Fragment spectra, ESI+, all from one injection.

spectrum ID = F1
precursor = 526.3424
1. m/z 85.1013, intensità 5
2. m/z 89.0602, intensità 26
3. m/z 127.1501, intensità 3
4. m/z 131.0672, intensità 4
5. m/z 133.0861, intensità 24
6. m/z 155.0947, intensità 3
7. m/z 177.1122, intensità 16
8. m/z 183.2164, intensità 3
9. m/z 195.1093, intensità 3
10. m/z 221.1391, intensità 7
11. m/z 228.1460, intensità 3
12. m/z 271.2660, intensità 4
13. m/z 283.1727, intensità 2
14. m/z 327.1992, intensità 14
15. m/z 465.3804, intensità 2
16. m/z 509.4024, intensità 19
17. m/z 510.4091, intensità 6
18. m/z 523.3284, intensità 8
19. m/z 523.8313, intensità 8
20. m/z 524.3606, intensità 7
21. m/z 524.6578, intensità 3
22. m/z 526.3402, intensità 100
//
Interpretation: Fragments with one fitting formula: 133.0861 C6H13O3+, 89.0602 C4H9O2+, 85.1013 C6H13+. Often a marker: 133.0861 (polyethylene glycol unit), 89.0602 (polyethylene glycol unit); isomers are possible. No confident formula. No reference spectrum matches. tR 6.7 min.

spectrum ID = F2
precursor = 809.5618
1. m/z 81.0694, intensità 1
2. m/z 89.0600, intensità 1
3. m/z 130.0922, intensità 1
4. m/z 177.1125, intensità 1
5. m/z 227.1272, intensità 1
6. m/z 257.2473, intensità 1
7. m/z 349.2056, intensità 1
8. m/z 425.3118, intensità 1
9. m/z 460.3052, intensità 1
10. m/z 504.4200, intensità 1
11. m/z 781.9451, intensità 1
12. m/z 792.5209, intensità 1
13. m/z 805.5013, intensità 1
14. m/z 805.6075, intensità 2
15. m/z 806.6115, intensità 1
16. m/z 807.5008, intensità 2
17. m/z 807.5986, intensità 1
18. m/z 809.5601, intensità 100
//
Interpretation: Fragments with one fitting formula: 89.0600 C4H9O2+, 81.0694 C6H9+. Often a marker: 89.0600 (polyethylene glycol unit); isomers are possible. No confident formula. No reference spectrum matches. tR 6.8 min.

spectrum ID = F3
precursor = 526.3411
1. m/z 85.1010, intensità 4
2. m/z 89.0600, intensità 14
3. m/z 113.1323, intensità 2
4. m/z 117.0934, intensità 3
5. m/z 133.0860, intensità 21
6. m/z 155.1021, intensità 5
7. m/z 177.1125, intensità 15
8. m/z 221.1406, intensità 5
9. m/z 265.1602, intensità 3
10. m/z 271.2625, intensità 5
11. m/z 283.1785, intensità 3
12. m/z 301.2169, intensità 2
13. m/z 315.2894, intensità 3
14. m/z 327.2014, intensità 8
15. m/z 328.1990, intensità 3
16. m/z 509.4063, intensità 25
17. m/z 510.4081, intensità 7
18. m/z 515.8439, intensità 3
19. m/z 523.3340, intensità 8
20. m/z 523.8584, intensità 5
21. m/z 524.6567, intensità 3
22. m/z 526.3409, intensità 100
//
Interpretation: Fragments with one fitting formula: 133.0860 C6H13O3+, 113.1323 C8H17+, 89.0600 C4H9O2+, 85.1010 C6H13+. Often a marker: 133.0860 (polyethylene glycol unit), 89.0600 (polyethylene glycol unit); isomers are possible. No confident formula. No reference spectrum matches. tR 6.8 min.

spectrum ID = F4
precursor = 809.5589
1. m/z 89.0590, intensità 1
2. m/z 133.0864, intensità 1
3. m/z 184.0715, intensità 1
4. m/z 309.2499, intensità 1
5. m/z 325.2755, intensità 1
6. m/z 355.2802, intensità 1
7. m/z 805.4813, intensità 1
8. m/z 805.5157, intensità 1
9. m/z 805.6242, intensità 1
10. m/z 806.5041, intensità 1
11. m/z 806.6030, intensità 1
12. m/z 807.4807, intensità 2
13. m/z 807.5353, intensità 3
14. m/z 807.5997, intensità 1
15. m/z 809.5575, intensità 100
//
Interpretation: Fragments with one fitting formula: 133.0864 C6H13O3+, 89.0590 C4H9O2+. Often a marker: 133.0864 (polyethylene glycol unit), 89.0590 (polyethylene glycol unit); isomers are possible. No confident formula. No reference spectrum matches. tR 6.8 min.

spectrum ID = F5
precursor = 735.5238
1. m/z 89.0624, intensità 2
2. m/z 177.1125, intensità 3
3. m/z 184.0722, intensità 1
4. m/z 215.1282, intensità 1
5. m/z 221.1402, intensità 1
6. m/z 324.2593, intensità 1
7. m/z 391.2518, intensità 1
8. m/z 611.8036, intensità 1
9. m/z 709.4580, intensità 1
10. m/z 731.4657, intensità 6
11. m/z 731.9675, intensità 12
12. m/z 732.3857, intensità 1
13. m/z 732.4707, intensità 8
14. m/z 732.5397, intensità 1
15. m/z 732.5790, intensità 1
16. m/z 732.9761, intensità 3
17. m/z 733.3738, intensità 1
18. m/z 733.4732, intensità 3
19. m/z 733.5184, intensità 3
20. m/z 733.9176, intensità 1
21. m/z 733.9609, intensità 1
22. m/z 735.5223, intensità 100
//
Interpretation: Tentative composition C37H76NaO12+. Another ion of the same compound would help confirm this. tR 6.8 min.

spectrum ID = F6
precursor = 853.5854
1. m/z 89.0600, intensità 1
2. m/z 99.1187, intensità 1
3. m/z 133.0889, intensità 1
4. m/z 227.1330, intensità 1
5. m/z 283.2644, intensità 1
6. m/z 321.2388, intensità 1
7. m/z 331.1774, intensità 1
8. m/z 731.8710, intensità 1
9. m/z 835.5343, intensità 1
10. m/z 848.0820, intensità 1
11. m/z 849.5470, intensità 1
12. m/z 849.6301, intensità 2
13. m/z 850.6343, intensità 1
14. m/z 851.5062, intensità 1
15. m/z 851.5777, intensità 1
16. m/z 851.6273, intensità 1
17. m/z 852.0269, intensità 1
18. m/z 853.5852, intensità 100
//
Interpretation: Tentative composition C42H86NaO15+. Another ion of the same compound would help confirm this. tR 6.8 min.

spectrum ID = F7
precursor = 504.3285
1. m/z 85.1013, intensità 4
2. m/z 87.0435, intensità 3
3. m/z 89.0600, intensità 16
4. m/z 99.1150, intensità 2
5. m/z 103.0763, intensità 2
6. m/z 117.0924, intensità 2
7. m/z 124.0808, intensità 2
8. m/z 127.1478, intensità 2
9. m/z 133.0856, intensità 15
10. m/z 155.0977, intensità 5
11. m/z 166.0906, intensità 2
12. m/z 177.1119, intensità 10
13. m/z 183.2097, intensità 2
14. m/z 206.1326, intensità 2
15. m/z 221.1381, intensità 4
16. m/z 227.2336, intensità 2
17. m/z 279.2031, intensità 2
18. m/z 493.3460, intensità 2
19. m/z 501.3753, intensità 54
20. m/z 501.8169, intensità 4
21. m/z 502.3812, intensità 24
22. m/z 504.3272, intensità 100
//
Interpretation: Fragments with one fitting formula: 89.0600 C4H9O2+, 87.0435 C4H7O2+, 85.1013 C6H13+. Often a marker: 89.0600 (polyethylene glycol unit); isomers are possible. No confident formula. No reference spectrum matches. tR 6.8 min.

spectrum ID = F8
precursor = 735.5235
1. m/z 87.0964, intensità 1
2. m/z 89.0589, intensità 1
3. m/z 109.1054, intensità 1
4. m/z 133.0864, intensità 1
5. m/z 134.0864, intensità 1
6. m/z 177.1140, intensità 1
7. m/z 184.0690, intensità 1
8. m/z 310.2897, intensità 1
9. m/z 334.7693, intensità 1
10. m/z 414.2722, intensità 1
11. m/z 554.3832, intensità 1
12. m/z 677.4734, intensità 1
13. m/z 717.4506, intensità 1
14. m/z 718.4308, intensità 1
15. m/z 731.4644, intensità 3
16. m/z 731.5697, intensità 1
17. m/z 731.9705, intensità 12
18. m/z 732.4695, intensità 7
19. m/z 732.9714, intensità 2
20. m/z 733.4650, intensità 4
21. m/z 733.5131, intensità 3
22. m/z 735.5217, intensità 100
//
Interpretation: Tentative composition C37H76NaO12+. Another ion of the same compound would help confirm this. tR 6.8 min.

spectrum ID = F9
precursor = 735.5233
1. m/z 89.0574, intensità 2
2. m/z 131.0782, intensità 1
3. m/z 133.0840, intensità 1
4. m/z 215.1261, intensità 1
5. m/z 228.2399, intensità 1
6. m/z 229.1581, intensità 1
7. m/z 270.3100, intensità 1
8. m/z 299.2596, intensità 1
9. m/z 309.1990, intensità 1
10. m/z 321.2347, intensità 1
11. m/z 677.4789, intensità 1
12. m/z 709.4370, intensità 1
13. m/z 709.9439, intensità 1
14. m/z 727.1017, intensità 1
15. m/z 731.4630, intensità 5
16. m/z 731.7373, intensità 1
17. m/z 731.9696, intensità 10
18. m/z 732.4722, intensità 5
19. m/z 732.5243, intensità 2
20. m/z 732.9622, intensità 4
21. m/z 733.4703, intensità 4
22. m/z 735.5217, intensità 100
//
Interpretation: Tentative composition C37H76NaO12+. Another ion of the same compound would help confirm this. tR 6.8 min.

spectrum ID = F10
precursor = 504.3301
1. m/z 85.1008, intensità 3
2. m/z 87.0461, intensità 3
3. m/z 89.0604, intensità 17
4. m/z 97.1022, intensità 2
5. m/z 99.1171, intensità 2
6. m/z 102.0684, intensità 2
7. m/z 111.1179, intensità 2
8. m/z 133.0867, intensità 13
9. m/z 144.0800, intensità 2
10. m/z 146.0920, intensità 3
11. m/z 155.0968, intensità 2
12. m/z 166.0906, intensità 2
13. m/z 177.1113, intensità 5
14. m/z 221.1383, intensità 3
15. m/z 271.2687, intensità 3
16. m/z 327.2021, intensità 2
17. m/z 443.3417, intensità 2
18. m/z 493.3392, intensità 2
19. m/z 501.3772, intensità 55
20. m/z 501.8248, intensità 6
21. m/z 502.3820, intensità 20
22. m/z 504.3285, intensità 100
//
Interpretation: Fragments with one fitting formula: 133.0867 C6H13O3+, 89.0604 C4H9O2+, 85.1008 C6H13+. Often a marker: 133.0867 (polyethylene glycol unit), 89.0604 (polyethylene glycol unit); isomers are possible. No confident formula. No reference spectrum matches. tR 6.8 min.

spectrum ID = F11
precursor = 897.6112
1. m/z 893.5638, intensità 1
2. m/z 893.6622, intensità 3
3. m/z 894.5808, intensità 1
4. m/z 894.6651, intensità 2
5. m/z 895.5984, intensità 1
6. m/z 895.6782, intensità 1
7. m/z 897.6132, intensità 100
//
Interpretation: Tentative composition C44H90NaO16+. Another ion of the same compound would help confirm this. tR 6.8 min.

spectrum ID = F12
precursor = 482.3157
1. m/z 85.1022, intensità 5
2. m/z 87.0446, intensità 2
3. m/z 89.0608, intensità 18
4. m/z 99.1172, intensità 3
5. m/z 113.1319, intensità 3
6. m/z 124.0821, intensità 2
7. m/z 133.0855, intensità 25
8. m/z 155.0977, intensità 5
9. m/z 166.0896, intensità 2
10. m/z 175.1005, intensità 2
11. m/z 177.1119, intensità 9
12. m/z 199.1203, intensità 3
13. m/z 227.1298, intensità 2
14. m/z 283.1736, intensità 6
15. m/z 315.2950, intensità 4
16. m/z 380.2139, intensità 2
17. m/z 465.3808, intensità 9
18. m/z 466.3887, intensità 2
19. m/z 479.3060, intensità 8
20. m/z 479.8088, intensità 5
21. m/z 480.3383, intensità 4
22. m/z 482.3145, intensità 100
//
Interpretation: Fragments with one fitting formula: 113.1319 C8H17+, 99.1172 C7H15+, 87.0446 C4H7O2+. No confident formula. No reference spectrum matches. tR 6.8 min.

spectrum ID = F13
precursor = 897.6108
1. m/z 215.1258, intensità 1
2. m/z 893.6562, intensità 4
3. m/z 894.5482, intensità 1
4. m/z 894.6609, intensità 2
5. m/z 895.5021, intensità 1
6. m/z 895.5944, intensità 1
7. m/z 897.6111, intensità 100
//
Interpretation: Tentative composition C44H90NaO16+. Another ion of the same compound would help confirm this. tR 6.8 min.

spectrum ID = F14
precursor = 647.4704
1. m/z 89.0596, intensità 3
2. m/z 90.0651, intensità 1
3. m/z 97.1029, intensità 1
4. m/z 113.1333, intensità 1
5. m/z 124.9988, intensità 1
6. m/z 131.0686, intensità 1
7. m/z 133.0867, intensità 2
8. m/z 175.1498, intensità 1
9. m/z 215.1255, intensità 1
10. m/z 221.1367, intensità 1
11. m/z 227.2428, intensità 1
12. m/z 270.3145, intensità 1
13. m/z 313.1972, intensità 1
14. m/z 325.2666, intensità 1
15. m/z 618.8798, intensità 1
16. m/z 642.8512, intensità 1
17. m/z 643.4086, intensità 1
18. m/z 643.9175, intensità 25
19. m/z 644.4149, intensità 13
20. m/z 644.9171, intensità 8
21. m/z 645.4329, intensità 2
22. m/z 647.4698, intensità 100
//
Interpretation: Fragments with one fitting formula: 133.0867 C6H13O3+, 89.0596 C4H9O2+. No confident formula. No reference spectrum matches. tR 6.8 min.

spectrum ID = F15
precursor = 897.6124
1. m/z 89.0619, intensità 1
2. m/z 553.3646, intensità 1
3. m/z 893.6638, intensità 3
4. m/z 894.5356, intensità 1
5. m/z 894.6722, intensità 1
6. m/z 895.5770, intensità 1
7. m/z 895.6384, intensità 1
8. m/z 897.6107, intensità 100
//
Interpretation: Tentative composition C44H90NaO16+. Another ion of the same compound would help confirm this. tR 6.8 min.

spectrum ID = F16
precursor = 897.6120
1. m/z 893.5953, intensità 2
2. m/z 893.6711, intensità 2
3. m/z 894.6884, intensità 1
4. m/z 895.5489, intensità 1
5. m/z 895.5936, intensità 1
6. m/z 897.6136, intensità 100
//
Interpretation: Tentative composition C44H90NaO16+. Another ion of the same compound would help confirm this. tR 6.9 min.

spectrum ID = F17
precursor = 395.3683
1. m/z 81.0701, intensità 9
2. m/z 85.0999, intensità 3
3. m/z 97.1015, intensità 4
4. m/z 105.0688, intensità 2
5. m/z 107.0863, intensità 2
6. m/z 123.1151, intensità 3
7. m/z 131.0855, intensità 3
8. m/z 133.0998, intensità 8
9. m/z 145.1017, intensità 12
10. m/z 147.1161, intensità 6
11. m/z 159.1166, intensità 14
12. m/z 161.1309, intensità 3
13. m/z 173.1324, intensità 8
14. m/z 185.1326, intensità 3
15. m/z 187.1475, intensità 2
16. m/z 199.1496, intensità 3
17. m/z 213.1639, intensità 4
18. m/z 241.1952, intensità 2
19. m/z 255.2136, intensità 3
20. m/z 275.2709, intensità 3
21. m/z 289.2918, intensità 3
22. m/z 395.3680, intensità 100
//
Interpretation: Tentative composition C29H47+. Likely class: Steroids and steroid derivatives. (p = 0.88). tR 6.9 min.
Ranked candidates: Ikshusterol, CCC(CCC(C)C1CCC2C3C(O)C=C4CC(O)CCC4(C)C3CCC12C)C(C)C as [M+H-2H2O]+: 0.19; Stigmast-4-ene-3,6-diol, CCC(CCC(C)C1CCC2C3CC(O)C4=CC(O)CCC4(C)C3CCC12C)C(C)C as [M+H-2H2O]+: 0.04; CCC(CCC(C)C1CCC2C3C=CC4=CC=CCC4(C)C3CCC12C)C(C)C as [M+H]+: 0.04; other: 0.73
Assigned peaks: 81.0701 = C6H9+; 97.1015 = C7H13+; 107.0863 = C8H11+; 131.0855 = C10H11+; 145.1017 = C11H13+; 147.1161 = C11H15+; 159.1166 = C12H15+; 173.1324 = C13H17+; 185.1326 = C14H17+; 187.1475 = C14H19+; 213.1639 = C16H21+; 241.1952 = C18H25+; 395.3680 = C29H47+ (precursor)

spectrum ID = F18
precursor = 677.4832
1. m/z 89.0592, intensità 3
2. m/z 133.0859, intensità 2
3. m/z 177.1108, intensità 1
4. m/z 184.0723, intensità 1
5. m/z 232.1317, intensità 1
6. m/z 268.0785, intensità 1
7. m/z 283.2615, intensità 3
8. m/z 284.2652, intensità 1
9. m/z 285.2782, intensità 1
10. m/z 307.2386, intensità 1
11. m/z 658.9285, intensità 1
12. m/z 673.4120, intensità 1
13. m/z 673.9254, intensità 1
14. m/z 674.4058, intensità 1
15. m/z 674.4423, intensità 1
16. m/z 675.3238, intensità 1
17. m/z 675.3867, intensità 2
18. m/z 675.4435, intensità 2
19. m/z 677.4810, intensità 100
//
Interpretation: Tentative composition C34H70NaO11+. Another ion of the same compound would help confirm this. tR 6.9 min.

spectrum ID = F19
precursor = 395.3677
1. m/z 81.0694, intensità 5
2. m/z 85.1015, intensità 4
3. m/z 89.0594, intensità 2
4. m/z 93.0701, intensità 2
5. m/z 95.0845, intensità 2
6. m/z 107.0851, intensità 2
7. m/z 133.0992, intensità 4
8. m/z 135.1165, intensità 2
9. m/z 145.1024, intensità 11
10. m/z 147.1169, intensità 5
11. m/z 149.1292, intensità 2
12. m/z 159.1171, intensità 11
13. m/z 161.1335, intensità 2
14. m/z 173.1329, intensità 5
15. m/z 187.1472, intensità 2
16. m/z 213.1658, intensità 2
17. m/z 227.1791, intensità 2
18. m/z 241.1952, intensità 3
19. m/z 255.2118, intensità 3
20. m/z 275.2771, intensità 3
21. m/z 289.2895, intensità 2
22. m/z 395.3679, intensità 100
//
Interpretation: Ion formula C29H47+; adduct and structure open. This scan alone may not settle the call. (p = 0.95). tR 6.9 min.
Assigned peaks: 81.0694 = C6H9+; 85.1015 = C6H13+; 93.0701 = C7H9+; 107.0851 = C8H11+; 135.1165 = C10H15+; 147.1169 = C11H15+; 159.1171 = C12H15+; 161.1335 = C12H17+; 173.1329 = C13H17+; 187.1472 = C14H19+; 227.1791 = C17H23+; 241.1952 = C18H25+; 255.2118 = C19H27+; 289.2895 = C21H37+; 395.3679 = C29H47+ (precursor)

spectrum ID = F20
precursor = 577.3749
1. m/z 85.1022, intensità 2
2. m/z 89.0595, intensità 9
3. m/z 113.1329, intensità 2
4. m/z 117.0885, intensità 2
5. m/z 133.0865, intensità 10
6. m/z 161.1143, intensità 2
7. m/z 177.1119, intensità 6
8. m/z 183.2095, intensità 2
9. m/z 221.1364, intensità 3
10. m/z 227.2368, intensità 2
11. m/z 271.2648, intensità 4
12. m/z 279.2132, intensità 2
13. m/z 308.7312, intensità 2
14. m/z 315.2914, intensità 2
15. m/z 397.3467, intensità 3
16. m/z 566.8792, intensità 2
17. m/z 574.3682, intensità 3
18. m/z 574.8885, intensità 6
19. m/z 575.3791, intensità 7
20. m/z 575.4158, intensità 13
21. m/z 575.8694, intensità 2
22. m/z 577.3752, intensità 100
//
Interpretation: Tentative composition C33H53O8+. This scan alone may not settle the call. tR 6.9 min.

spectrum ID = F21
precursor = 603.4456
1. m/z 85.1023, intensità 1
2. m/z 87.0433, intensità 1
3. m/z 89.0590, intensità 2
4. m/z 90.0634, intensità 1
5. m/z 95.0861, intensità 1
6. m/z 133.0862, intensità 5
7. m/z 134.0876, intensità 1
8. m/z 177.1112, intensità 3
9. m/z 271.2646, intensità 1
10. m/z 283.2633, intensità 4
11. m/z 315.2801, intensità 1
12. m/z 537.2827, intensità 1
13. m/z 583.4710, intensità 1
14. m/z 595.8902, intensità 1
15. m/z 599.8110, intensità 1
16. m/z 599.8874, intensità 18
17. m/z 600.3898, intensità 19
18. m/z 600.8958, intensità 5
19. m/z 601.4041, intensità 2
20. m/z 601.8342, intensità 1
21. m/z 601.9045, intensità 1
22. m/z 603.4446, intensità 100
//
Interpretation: Fragments with one fitting formula: 133.0862 C6H13O3+, 89.0590 C4H9O2+, 87.0433 C4H7O2+. Often a marker: 133.0862 (polyethylene glycol unit); isomers are possible. No confident formula. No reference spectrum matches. tR 6.9 min.

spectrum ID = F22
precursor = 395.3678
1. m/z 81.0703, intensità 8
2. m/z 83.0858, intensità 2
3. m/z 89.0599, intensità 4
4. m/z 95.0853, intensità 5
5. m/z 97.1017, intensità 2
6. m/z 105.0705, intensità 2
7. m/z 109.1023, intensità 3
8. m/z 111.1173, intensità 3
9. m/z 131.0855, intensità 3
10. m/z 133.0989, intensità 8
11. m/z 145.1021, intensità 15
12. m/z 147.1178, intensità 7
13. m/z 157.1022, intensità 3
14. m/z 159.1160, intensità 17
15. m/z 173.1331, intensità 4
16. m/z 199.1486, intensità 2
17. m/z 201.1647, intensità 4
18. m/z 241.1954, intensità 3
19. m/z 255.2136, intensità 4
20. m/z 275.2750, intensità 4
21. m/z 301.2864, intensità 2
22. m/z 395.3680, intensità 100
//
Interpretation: Ion formula C29H47+; adduct and structure open. This scan alone may not settle the call. (p = 0.93). tR 6.9 min.
Assigned peaks: 81.0703 = C6H9+; 83.0858 = C6H11+; 95.0853 = C7H11+; 97.1017 = C7H13+; 105.0705 = C8H9+; 111.1173 = C8H15+; 131.0855 = C10H11+; 145.1021 = C11H13+; 147.1178 = C11H15+; 159.1160 = C12H15+; 173.1331 = C13H17+; 199.1486 = C15H19+; 201.1647 = C15H21+; 241.1954 = C18H25+; 395.3680 = C29H47+ (precursor)
